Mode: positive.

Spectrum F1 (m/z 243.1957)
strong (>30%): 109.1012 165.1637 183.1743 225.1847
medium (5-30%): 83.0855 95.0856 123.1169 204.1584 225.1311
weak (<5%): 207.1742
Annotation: Low-mass fragments fit 165.1637 C12H21+, 123.1169 C9H15+, 109.1012 C8H13+, 95.0856 C7H11+, 83.0855 C6H11+. It comes off at 956 s.

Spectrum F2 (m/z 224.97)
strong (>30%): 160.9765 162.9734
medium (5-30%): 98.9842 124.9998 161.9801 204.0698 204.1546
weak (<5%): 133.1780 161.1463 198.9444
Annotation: Likely inorganic or metal-containing ion. It comes off at 1050 s.

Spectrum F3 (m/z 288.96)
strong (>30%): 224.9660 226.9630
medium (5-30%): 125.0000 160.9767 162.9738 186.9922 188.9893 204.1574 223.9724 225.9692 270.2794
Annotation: Likely inorganic or metal-containing ion. It comes off at 1090 s.

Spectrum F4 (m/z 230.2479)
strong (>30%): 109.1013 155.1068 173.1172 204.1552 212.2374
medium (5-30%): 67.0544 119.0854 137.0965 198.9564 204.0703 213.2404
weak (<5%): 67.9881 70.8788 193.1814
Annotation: Unassigned. It comes off at 1095 s.

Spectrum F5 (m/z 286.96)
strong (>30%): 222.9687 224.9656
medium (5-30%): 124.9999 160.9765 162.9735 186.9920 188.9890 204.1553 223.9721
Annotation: Likely inorganic or metal-containing ion. It comes off at 1110 s.

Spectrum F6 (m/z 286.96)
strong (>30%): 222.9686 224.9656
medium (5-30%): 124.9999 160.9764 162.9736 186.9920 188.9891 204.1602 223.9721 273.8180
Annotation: Likely inorganic or metal-containing ion. It comes off at 1188 s.

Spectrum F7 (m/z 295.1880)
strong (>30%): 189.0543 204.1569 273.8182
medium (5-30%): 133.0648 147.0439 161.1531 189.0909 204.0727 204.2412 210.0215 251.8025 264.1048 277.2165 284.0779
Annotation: Low-mass fragments fit 161.1531 C9H21O2+. It comes off at 1516 s.

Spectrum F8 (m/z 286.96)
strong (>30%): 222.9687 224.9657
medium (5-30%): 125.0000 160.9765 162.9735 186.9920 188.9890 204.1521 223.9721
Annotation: Likely inorganic or metal-containing ion. It comes off at 1615 s.

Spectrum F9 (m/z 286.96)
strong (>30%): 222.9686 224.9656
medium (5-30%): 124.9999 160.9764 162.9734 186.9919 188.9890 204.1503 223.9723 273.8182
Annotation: Likely inorganic or metal-containing ion. It comes off at 1684 s.

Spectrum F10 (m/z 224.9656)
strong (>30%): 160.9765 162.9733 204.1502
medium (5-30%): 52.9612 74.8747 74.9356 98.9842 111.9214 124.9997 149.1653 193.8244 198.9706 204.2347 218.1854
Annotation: Likely inorganic or metal-containing ion. It comes off at 1725 s.

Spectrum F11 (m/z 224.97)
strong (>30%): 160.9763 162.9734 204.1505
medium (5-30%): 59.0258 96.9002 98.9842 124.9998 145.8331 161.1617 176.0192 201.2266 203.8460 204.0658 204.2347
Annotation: Likely inorganic or metal-containing ion. It comes off at 1733 s.

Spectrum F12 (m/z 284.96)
strong (>30%): 222.9689
medium (5-30%): 125.0001 160.9767 186.9923 204.1519
Annotation: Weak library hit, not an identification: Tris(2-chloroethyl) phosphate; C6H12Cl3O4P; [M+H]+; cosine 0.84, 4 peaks. It comes off at 1768 s.

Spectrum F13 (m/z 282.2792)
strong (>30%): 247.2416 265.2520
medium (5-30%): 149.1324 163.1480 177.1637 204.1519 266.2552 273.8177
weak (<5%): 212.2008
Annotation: Unassigned. It comes off at 1809 s.

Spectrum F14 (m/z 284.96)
strong (>30%): 222.9685
medium (5-30%): 124.9998 160.9764 186.9918 204.1495
Annotation: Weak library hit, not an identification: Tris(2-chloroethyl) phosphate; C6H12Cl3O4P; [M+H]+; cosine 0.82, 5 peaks. It comes off at 1832 s.

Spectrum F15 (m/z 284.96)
strong (>30%): 222.9685
medium (5-30%): 124.9999 160.9764 186.9919 204.1475 273.8180
Annotation: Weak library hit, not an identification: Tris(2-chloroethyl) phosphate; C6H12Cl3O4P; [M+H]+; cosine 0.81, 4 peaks. It comes off at 1856 s.

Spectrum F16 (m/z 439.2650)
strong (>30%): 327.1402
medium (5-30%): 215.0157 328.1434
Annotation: Unknown. It comes off at 2031 s.

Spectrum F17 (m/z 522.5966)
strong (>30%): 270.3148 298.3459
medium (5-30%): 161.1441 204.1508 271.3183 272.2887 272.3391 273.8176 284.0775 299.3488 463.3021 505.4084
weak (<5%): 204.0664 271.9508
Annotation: No confident match or formula. It comes off at 2140 s.

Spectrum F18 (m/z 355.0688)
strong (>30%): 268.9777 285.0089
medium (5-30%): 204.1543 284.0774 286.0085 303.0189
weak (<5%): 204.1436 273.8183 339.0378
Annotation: Likely siloxane background ion. It comes off at 2146 s.

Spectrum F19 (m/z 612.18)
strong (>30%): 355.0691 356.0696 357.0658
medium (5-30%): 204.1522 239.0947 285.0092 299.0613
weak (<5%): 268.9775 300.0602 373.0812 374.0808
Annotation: Likely siloxane background ion. It comes off at 2162 s.

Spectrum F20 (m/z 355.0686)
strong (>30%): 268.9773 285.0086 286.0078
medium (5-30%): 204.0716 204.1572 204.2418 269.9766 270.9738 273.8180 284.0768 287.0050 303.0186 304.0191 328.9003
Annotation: Likely siloxane background ion. It comes off at 2203 s.

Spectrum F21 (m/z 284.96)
strong (>30%): 222.9685
medium (5-30%): 124.9998 160.9764 186.9919 204.1543
weak (<5%): 261.8374 279.8485
Annotation: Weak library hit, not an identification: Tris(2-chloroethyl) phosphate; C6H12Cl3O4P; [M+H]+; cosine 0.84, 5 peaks. It comes off at 2278 s.

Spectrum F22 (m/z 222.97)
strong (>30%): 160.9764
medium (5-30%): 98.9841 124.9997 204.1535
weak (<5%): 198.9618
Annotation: Probably not a sample metabolite as such: calcium adduct ion, CaC8H6NO2Cl+. It comes off at 2279 s.

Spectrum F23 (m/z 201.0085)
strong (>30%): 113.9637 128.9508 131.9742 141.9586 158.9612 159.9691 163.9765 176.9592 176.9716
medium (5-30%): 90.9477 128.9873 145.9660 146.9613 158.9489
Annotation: Likely inorganic or metal-containing ion. It comes off at 2285 s.

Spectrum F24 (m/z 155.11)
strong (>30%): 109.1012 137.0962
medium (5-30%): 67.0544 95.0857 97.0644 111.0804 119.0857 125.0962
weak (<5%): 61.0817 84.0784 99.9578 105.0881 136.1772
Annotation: No confident match or formula. It comes off at 2392 s.

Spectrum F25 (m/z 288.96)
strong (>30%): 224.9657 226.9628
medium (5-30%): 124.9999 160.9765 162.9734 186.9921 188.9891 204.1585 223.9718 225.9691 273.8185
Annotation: Likely inorganic or metal-containing ion. It comes off at 2622 s.

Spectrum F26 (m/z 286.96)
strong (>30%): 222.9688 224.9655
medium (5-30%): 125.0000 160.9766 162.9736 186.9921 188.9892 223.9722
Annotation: Likely inorganic or metal-containing ion. It comes off at 2639 s.

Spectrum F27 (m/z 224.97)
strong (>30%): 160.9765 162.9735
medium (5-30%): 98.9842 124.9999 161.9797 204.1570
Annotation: Likely inorganic or metal-containing ion. It comes off at 2648 s.

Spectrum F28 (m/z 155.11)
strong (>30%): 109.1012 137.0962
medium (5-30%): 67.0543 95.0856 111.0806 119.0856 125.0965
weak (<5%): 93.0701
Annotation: Unknown. It comes off at 2655 s.

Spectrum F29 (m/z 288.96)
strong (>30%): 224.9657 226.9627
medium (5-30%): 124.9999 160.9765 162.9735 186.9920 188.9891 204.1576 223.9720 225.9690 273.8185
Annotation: Likely inorganic or metal-containing ion. It comes off at 2669 s.

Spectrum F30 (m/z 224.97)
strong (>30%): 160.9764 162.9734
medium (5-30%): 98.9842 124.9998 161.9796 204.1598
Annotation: Likely inorganic or metal-containing ion. It comes off at 2747 s.

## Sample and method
Study organism: Bacteria
Mass spectrometer: LTQ Orbitrap
Study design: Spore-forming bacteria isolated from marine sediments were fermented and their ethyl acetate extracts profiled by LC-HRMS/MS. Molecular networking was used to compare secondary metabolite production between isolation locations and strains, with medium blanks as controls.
Run details: method: LTQ Orbitrap positive mode; strain: isolate KP062; medium: ISP-2 broth with sea salt; material: fermentation extract (cells and resin, ethyl acetate)
Study: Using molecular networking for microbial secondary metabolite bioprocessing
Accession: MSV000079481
